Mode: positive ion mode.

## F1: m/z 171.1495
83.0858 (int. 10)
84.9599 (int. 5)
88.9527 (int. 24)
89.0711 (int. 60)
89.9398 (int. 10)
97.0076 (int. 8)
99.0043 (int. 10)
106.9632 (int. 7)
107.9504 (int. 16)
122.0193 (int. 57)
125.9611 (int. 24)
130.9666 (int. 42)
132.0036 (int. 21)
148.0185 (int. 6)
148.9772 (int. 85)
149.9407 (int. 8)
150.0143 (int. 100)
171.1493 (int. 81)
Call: Tentative composition C9H19N2O+. This spectrum alone may not be enough to confirm it. Some main peaks are unassigned, so the spectrum may be mixed. RT 1.7 min.

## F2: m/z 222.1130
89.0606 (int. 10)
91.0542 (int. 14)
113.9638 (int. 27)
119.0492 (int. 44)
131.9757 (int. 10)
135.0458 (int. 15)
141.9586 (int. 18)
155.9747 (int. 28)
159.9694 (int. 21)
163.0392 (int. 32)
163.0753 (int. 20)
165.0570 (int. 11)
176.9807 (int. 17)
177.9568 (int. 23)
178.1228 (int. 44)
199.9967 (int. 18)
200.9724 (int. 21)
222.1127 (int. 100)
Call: Composition C12H16NO3+; not identified further. RT 1.8 min.

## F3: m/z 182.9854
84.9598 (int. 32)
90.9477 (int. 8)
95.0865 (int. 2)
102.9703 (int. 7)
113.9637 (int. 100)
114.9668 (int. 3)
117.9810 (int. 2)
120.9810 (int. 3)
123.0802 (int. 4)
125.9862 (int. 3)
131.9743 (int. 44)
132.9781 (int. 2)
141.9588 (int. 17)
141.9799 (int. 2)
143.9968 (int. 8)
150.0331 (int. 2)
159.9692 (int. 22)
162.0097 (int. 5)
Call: Likely inorganic or metal-containing ion. RT 1.8 min.

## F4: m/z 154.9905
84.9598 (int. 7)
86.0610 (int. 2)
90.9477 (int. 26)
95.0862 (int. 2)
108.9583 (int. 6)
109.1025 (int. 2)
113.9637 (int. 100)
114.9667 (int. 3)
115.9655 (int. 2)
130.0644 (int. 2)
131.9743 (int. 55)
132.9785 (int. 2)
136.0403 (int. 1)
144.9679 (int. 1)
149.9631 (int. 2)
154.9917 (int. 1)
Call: Likely inorganic or metal-containing ion. RT 1.7 min.

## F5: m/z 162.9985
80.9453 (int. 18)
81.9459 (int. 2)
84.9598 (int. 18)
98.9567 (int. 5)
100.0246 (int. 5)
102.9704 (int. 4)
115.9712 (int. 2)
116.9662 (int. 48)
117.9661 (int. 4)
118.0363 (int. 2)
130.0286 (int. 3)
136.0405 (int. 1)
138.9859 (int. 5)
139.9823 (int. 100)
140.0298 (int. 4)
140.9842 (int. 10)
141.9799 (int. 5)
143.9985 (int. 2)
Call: Likely inorganic or metal-containing ion. RT 1.7 min.

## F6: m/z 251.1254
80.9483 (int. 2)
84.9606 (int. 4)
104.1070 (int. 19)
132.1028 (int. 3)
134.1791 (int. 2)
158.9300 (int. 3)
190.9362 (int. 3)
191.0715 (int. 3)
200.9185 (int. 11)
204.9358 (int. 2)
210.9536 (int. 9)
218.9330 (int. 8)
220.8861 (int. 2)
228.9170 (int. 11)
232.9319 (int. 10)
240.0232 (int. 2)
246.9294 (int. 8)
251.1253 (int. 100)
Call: Tentative composition C12H20NaO4+. Another ion of the same compound would help confirm this. RT 1.8 min.

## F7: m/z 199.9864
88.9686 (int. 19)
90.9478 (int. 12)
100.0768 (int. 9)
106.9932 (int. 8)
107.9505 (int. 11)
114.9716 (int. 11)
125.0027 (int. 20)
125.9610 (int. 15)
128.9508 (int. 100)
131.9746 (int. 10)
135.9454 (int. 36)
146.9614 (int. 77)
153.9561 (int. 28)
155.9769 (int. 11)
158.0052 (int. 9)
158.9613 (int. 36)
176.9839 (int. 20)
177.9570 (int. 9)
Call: Likely inorganic or metal-containing ion. RT 1.7 min.

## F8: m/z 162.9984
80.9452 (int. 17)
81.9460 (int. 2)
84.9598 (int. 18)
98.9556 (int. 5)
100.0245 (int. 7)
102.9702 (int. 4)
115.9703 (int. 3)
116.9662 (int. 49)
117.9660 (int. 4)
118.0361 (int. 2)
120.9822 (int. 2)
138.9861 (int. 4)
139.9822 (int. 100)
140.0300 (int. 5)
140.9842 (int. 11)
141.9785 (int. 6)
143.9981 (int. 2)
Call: Likely inorganic or metal-containing ion. RT 1.8 min.

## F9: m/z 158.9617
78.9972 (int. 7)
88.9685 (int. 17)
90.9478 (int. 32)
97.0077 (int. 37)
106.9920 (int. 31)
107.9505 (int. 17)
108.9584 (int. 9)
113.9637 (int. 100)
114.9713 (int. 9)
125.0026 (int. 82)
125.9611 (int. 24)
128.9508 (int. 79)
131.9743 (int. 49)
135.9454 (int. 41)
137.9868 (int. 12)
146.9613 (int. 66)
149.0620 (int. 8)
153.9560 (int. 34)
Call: Likely inorganic or metal-containing ion. RT 1.8 min.

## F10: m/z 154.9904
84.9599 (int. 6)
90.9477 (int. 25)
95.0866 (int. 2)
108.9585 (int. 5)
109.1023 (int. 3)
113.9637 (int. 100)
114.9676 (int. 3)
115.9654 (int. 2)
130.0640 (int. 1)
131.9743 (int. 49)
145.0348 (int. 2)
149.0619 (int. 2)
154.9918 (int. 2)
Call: Likely inorganic or metal-containing ion. RT 1.8 min.

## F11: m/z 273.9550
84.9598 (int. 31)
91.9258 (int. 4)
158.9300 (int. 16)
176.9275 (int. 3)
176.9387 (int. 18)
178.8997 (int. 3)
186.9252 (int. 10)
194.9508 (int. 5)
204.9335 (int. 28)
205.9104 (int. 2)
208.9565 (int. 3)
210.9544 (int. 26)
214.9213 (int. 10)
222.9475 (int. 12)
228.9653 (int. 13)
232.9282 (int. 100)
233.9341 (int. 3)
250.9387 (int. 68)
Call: Likely inorganic or metal-containing ion. RT 1.8 min.

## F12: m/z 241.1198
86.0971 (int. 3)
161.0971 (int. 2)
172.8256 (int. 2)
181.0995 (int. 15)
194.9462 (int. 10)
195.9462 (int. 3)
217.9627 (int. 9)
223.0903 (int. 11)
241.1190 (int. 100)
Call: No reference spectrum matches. No confident formula. Losses from the precursor: C2H4O2 to 181.0995. By mass alone: 86.0971 C5H12N+. Often a marker: 86.0971 (leucine or isoleucine immonium); isomers are possible. RT 1.8 min.

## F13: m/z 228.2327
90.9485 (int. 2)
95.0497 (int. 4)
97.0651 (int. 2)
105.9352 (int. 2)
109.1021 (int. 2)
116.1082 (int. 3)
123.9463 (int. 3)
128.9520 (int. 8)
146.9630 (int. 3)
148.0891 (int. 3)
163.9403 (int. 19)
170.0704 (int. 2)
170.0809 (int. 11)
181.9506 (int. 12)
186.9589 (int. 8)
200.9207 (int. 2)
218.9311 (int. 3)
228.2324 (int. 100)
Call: Likely inorganic or metal-containing ion. RT 1.7 min.

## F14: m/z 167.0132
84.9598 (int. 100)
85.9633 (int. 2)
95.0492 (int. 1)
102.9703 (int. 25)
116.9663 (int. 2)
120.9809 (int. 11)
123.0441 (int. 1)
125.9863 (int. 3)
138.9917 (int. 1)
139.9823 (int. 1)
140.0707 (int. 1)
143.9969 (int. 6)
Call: Likely inorganic or metal-containing ion. RT 1.8 min.

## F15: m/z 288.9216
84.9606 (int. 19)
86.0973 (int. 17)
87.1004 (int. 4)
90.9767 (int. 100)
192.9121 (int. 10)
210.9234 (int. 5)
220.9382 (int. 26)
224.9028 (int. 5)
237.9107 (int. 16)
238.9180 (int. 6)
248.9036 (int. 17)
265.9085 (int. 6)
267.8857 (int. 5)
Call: Likely inorganic or metal-containing ion. RT 1.7 min.

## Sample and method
Source: Zea mays with Bacillus subtilis
Mass spectrometer: Q-Exactive
Preparation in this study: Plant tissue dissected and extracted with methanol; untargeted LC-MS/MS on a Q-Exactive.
Sample metadata: material: corn plant tissue; extract: methanol; treatment: Bacillus subtilis inoculation
Title: Corn-Bacillus Interaction V
